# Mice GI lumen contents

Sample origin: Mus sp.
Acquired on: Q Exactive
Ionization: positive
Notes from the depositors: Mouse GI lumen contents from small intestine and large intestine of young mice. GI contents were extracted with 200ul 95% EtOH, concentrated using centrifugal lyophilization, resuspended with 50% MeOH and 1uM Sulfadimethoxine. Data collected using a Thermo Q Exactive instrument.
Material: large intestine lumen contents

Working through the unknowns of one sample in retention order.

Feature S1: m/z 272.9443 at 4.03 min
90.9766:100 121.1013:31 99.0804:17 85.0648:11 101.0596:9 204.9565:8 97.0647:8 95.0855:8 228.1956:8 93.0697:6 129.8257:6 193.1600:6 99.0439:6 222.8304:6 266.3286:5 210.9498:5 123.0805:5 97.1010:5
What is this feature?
Reads as inorganic or metal-containing ion. Estimated probability 0.80.

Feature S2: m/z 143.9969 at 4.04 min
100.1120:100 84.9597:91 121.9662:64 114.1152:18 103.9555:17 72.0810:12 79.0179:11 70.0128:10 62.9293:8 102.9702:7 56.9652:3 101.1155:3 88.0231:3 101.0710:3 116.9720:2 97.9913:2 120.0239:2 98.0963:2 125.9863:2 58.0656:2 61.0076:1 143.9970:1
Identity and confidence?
Low-mass fragments fit 79.0179 C5H3O+.

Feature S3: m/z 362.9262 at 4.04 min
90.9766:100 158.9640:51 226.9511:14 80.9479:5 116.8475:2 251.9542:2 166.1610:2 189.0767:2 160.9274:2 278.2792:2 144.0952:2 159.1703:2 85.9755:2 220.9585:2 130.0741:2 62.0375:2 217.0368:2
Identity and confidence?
Probably not a sample metabolite as such: salt cluster ion, C5H5O10Na6+. Estimated probability 0.94.
